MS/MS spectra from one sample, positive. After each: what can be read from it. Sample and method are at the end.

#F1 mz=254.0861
236.0237 = 46
235.2046 = 58
229.9867 = 45
220.0517 = 88
219.0488 = 1000 <C8H11O7+>
190.9366 = 40
160.0338 = 101
159.0898 = 89
159.0288 = 831 <C6H7O5+>
158.9778 = 41
151.0359 = 32
139.0373 = 43
132.0413 = 49
131.0337 = 187 <C5H7O4+>
121.0501 = 37
112.0766 = 68
103.0401 = 287
96.0218 = 66
75.0464 = 292
71.0144 = 134
61.0325 = 40
45.0328 = 71 <C2H5O+>
Call: Best ion formula, uncertain: C8H16NO8+. A better scan would help confirm this. Confidence 0.84. Elutes at 203 s.

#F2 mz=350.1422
330.8624 = 33
321.0265 = 32
264.0556 = 45
196.0660 = 47
184.0355 = 37
172.0686 = 127
171.8823 = 51
171.0649 = 1000 <C8H11O4+>
170.0505 = 48
168.8911 = 33
162.0747 = 64 <C6H12NO4+>
145.0508 = 105
140.0411 = 33
139.0384 = 554 <C7H7O3+>
137.0247 = 36
127.0398 = 60
125.0598 = 31
121.0403 = 85
111.0450 = 252
98.0376 = 35
97.0279 = 88 <C5H5O2+>
86.0957 = 49
85.0423 = 33
85.0280 = 127 <C4H5O2+>
81.0322 = 37
69.0010 = 52
68.0262 = 32
61.0272 = 42
Call: [M+NH4]+ of C14H20O9; a weak lead is COc1ccc(O)c(OC2OC(CO)C(O)C(O)C2O)c1OC or something close to it. Likely class: Organooxygen compounds. Confidence 0.50. Elutes at 200 s.
Possible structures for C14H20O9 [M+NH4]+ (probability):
Koaburaside, COc1cc(OC2OC(CO)C(O)C(O)C2O)cc(OC)c1O, p=0.23
Leonuriside A, COc1cc(O)cc(OC)c1OC1OC(CO)C(O)C(O)C1O, p=0.10
COc1ccc(O)c(OC2OC(CO)C(O)C(O)C2O)c1OC, p=0.05
not listed, p=0.62

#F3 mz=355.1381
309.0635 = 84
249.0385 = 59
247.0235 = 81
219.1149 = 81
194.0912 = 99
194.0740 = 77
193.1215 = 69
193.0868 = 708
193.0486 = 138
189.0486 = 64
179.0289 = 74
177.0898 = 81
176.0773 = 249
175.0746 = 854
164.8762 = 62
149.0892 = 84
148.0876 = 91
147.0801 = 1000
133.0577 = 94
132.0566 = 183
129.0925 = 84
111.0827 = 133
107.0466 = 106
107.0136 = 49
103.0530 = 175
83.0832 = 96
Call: Neutral losses: C6H10O5 to 193.0868, C6H12O6 to 175.0746. Elutes at 250 s.

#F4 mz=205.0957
189.0742 = 176
189.0159 = 83
188.0694 = 305 <C11H10NO2+>
179.0351 = 110
177.0909 = 79
170.0570 = 233
161.0231 = 112
160.0921 = 90
159.0923 = 396 <C10H11N2+>
147.0636 = 213
146.0594 = 1000 <C9H8NO+>
144.0794 = 220
143.0763 = 112
142.0890 = 92
142.0640 = 229 <C10H8N+>
140.1085 = 86
131.0683 = 116
130.0906 = 86
130.0678 = 119
128.9661 = 92
118.0989 = 105
118.0642 = 475 <C8H8N+>
117.0593 = 358
115.0542 = 261 <C9H7+>
110.0238 = 79 <C5H4NO2+>
103.0543 = 163 <C8H7+>
91.0541 = 409 <C7H7+>
74.0232 = 237 <C2H4NO2+>
Call: Tentatively Tryptophan, NC(Cc1c[nH]c2ccccc12)C(=O)O (C11H12N2O2, [M+H]+). Likely class: Indoles and derivatives. Confidence 0.68. Elutes at 224 s.
Possible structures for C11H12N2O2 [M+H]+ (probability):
Tryptophan, NC(Cc1c[nH]c2ccccc12)C(=O)O, p=0.68
not listed, p=0.32

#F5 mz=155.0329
139.0329 = 97
138.0290 = 397
137.0229 = 1000 <C7H5O3+>
136.9930 = 62
136.9561 = 77
127.0375 = 212
121.9639 = 82
118.9462 = 53
110.0309 = 102
108.9555 = 44
96.0190 = 86
89.9406 = 75
81.0347 = 188
71.9284 = 57
69.0323 = 91 <C4H5O+>
68.9940 = 97
55.0180 = 75 <C3H3O+>
53.0387 = 188 <C4H5+>
Call: Likely formula C7H6O4 ([M+H]+, ion C7H7O4+). Confidence 0.89. Elutes at 208 s.
Possible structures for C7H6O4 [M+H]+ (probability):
2,4-Dihydroxybenzoic acid, O=C(O)c1ccc(O)cc1O, p=0.09
Terreic acid, CC1=C(O)C(=O)C2OC2C1=O, p=0.04
neopatulin, O=C1C=C2COC(O)C=C2O1, p=0.04
not listed, p=0.83

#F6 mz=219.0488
184.0988 = 53
175.0794 = 43
160.0350 = 59
159.0296 = 673
146.0677 = 46
134.9968 = 55
133.0314 = 53
131.0325 = 107
127.0542 = 63
104.0409 = 53
103.0383 = 492 <C4H7O3+>
98.0262 = 58
95.0490 = 86 <C6H7O+>
90.0536 = 158
89.0231 = 343 <C3H5O3+>
87.0439 = 131 <C4H7O2+>
83.0483 = 56 <C5H7O+>
76.0481 = 68
75.0441 = 759 <C3H7O2+>
72.0438 = 50
72.0174 = 87
71.0129 = 1000 <C3H3O2+>
68.9440 = 44
61.0293 = 449 <C2H5O2+>
60.9720 = 58
57.0707 = 43 <C4H9+>
45.0482 = 61
45.0329 = 388 <C2H5O+>
Call: Likely formula C8H10O7 ([M+H]+, ion C8H11O7+). Confidence 0.87. Elutes at 203 s.

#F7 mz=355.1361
283.1156 = 33
263.0526 = 30
255.0274 = 33
193.0856 = 882 <C11H13O3+>
176.0821 = 97
175.0749 = 792 <C11H11O2+>
148.0844 = 122
147.0804 = 1000 <C10H11O+>
135.0468 = 30
133.0594 = 52
132.0590 = 112
129.0720 = 37
119.0856 = 146 <C9H11+>
117.0686 = 98 <C9H9+>
95.0862 = 37
91.0549 = 40 <C7H7+>
Call: Likely formula C17H22O8 ([M+H]+, ion C17H23O8+). Confidence 0.82. Elutes at 252 s.
Possible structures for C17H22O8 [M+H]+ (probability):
CC1CC(=O)c2c(O)cccc2C1OC1OC(CO)C(O)C(O)C1O, p=0.10
Cc1ccc(OC2OC(CO)C(O)C(O)C2O)c2c1CC(C)OC2=O (in silico), p=0.03
not listed, p=0.87

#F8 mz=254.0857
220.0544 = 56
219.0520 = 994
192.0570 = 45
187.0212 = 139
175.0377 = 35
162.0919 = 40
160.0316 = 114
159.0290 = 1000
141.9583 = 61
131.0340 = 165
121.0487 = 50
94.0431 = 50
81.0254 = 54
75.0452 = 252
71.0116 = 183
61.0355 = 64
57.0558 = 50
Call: Best ion formula, uncertain: C8H16NO8+. A better scan would help confirm this. Elutes at 203 s.

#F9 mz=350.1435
331.1425 = 86
304.2242 = 70
277.0628 = 63
208.9815 = 67
202.9616 = 56
195.0265 = 86
172.0680 = 241
171.0648 = 1000 <C8H11O4+>
169.0502 = 61 <C8H9O4+>
156.0392 = 126
155.0663 = 79
145.0497 = 193 <C6H9O4+>
139.0606 = 52 <C4H11O5+>
139.0390 = 517 <C7H7O3+>
115.0411 = 74
113.0235 = 52 <C5H5O3+>
112.0450 = 52
111.0415 = 272
107.0476 = 79
98.0577 = 56
97.0310 = 74
93.0305 = 193
92.0428 = 88
91.0410 = 115
86.0326 = 159
85.0281 = 162 <C4H5O2+>
73.0280 = 159 <C3H5O2+>
57.0528 = 92
Call: Likely formula C14H20O9 ([M+NH4]+, ion C14H24NO9+). A better scan would help confirm this. Confidence 0.78. Elutes at 204 s.
Possible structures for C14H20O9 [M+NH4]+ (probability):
Koaburaside, COc1cc(OC2OC(CO)C(O)C(O)C2O)cc(OC)c1O, p=0.18
COc1ccc(O)c(OC2OC(CO)C(O)C(O)C2O)c1OC, p=0.05
COc1cc(OC2OC(CO)C(O)C(O)C2O)cc(O)c1OC, p=0.03
not listed, p=0.74

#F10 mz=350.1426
287.1266 = 43
248.9446 = 72
218.0815 = 63 <C12H12NO3+>
188.0125 = 65
180.0890 = 36
172.0889 = 36
172.0705 = 44
171.0652 = 1000 <C8H11O4+>
157.0461 = 53
153.0460 = 55
151.0392 = 116 <C8H7O3+>
145.0506 = 46
139.0702 = 84
139.0391 = 553 <C7H7O3+>
124.0480 = 44
121.0375 = 49
111.0432 = 167 <C6H7O2+>
109.0321 = 75
93.0321 = 121
91.0376 = 65
85.0419 = 56
84.0451 = 77
69.0340 = 82 <C4H5O+>
68.9968 = 53 <C3HO2+>
67.8957 = 82
61.0271 = 55
Call: Likely formula C14H20O9 ([M+NH4]+, ion C14H24NO9+). Confidence 0.84. Elutes at 205 s.
Possible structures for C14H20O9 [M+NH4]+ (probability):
Koaburaside, COc1cc(OC2OC(CO)C(O)C(O)C2O)cc(OC)c1O, p=0.38
COc1ccc(O)c(OC2OC(CO)C(O)C(O)C2O)c1OC, p=0.08
COc1cc(OC2OC(CO)C(O)C(O)C2O)cc(O)c1OC, p=0.07
not listed, p=0.47

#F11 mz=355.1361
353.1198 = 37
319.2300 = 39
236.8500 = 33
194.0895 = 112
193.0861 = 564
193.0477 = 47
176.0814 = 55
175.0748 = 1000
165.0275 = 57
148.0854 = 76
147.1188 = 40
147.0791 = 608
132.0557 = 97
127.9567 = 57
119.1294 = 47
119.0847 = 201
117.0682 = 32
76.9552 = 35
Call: Neutral losses: C6H10O5 to 193.0861, C6H12O6 to 175.0748. Low-mass fragments fit 119.0847 C9H11+. Elutes at 250 s.

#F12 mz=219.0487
203.0213 = 55
197.9697 = 55
177.0536 = 88
175.0754 = 47
172.0604 = 71
161.0480 = 48
159.0285 = 173 <C6H7O5+>
131.0333 = 258 <C5H7O4+>
125.0213 = 50
115.0408 = 63
104.0433 = 75
103.0383 = 495 <C4H7O3+>
101.0560 = 65
89.0238 = 248 <C3H5O3+>
87.0438 = 110 <C4H7O2+>
85.0296 = 60
84.0089 = 61
75.0440 = 774 <C3H7O2+>
71.0129 = 1000 <C3H3O2+>
70.9579 = 66
70.9086 = 83
61.0511 = 86
61.0290 = 560 <C2H5O2+>
60.9416 = 83
55.0188 = 277
50.0486 = 78
47.0475 = 66
45.0331 = 402 <C2H5O+>
Call: Likely formula C8H10O7 ([M+H]+, ion C8H11O7+). Confidence 0.86. Elutes at 216 s.

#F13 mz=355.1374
355.1337 = 49
336.0427 = 49
219.0274 = 50
206.0558 = 42
195.0303 = 38
194.0924 = 259 <C11H14O3+•>
193.0853 = 1000 <C11H13O3+>
193.0470 = 64
192.9523 = 50
186.9795 = 52
176.0800 = 88
175.7963 = 44
175.0752 = 950 <C11H11O2+>
149.0564 = 41
147.0807 = 601 <C10H11O+>
139.0782 = 58
132.0563 = 48
128.0620 = 42
119.0488 = 64 <C8H7O+>
117.0673 = 66
91.0533 = 76 <C7H7+>
85.0235 = 42
66.0284 = 60
Call: Likely formula C17H22O8 ([M+H]+, ion C17H23O8+). Confidence 0.81. Elutes at 250 s.
Possible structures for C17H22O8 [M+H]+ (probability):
CC1CC(=O)c2c(O)cccc2C1OC1OC(CO)C(O)C(O)C1O, p=0.10
Cc1ccc(OC2OC(CO)C(O)C(O)C2O)c2c1CC(C)OC2=O (in silico), p=0.03
not listed, p=0.87

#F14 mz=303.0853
267.0722 = 88
217.0820 = 71
207.0624 = 67
195.0397 = 69
189.0598 = 88
181.0486 = 76 <C9H9O4+>
175.0394 = 62 <C10H7O3+>
165.0585 = 100
165.0151 = 107
163.0347 = 64
152.0402 = 114
151.0392 = 1000 <C8H7O3+>
149.0594 = 69 <C9H9O2+>
146.9717 = 86
146.0647 = 112
141.0685 = 50
139.0393 = 176 <C7H7O3+>
137.1075 = 105
137.0578 = 229
131.0510 = 86
124.0485 = 86
123.0436 = 490 <C7H7O2+>
122.9520 = 55
115.0533 = 93 <C9H7+>
91.0534 = 98 <C7H7+>
86.1006 = 81
77.0383 = 152 <C6H5+>
69.0705 = 107 <C5H9+>
Call: Likely formula C16H14O6 ([M+H]+, ion C16H15O6+). Confidence 0.81. Elutes at 237 s.

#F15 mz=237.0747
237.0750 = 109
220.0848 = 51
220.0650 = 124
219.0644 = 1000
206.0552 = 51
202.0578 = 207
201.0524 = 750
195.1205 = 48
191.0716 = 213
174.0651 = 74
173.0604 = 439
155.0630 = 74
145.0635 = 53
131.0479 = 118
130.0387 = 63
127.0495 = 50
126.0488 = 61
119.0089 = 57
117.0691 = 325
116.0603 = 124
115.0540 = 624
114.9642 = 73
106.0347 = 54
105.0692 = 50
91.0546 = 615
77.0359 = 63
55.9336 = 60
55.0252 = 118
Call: Neutral losses: H2O to 219.0644, CH2O2 + H2O to 173.0604. Low-mass fragments fit 117.0691 C9H9+, 115.0540 C9H7+, 91.0546 C7H7+. Commonly read as 91.0546 (benzyl or tropylium), though other structures fit. Elutes at 254 s.

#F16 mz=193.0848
178.0568 = 49
176.0778 = 142
175.1188 = 58
175.0760 = 399 <C11H11O2+>
161.0792 = 35
160.0533 = 61
148.0799 = 52
147.0806 = 1000 <C10H11O+>
132.0552 = 104
131.0484 = 130 <C9H7O+>
127.0549 = 78 <C10H7+>
119.0876 = 62
118.9434 = 55
117.0925 = 33
115.0537 = 67 <C9H7+>
114.9871 = 69
105.0508 = 50
104.0613 = 86
103.0543 = 151 <C8H7+>
91.0529 = 153
77.0391 = 34
58.0645 = 43
Call: Ion formula C11H13O3+; adduct and structure open. A better scan would help confirm this. Confidence 0.98. Elutes at 252 s.

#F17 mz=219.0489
184.1034 = 81
160.0289 = 174
159.0689 = 119
159.0295 = 774
142.0858 = 79
131.0334 = 212 <C5H7O4+>
124.0763 = 77
119.0858 = 83
103.0609 = 79
103.0397 = 826 <C4H7O3+>
101.0566 = 135
99.0292 = 111
98.0224 = 83
90.0547 = 222
89.0230 = 218 <C3H5O3+>
87.0807 = 117 <C5H11O+>
87.0443 = 246 <C4H7O2+>
85.0647 = 79 <C5H9O+>
79.0537 = 83 <C6H7+>
75.0453 = 1000
72.0441 = 158
72.0170 = 204
71.0125 = 691 <C3H3O2+>
61.0397 = 131
61.0284 = 758 <C2H5O2+>
59.0497 = 103 <C3H7O+>
45.0471 = 85
45.0329 = 493 <C2H5O+>
Call: Likely formula C8H10O7 ([M+H]+, ion C8H11O7+). Confidence 0.86. Elutes at 203 s.

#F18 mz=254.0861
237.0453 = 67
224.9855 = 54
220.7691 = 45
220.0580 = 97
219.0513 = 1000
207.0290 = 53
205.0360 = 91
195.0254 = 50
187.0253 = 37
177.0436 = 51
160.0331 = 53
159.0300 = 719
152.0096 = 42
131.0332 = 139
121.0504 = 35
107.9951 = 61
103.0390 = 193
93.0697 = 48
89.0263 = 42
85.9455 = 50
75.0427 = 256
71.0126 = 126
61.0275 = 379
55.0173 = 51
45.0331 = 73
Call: Best ion formula, uncertain: C8H16NO8+. A better scan would help confirm this. Elutes at 216 s.

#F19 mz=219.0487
219.0479 = 65 <precursor>
167.9704 = 56
166.9489 = 77
160.0311 = 141
159.0485 = 82
159.0273 = 544
134.0585 = 73
131.0318 = 308
130.0515 = 109
125.0616 = 71
103.0382 = 923 <C4H7O3+>
101.0595 = 197 <C5H9O2+>
96.0812 = 65
93.0342 = 77 <C6H5O+>
92.0371 = 56
89.0245 = 333
87.0437 = 400 <C4H7O2+>
84.9978 = 73
76.0556 = 85
75.0442 = 1000 <C3H7O2+>
71.0121 = 718 <C3H3O2+>
62.0312 = 73
61.0291 = 708 <C2H5O2+>
55.0300 = 78
55.0185 = 80 <C3H3O+>
45.0492 = 87
45.0332 = 332 <C2H5O+>
44.9586 = 66
Call: Likely formula C8H10O7 ([M+H]+, ion C8H11O7+). Confidence 0.86. Elutes at 216 s.

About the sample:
Sample origin: Nepenthes x ventrata
Mass spectrometer: Bruker Daltonics maXis series
Preparation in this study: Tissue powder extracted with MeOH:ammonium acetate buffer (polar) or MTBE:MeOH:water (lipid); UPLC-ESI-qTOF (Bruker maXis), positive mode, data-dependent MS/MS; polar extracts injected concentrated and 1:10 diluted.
Sample metadata: method: concentrated injection, positive mode; treatment: fed Drosophila melanogaster; material: leaf blade; extract: polar (methanol buffer); time: 72 h
Data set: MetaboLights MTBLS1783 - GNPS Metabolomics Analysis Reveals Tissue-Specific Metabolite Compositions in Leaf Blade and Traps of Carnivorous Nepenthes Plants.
Tags: GNPS Metabolomics MetaboLights
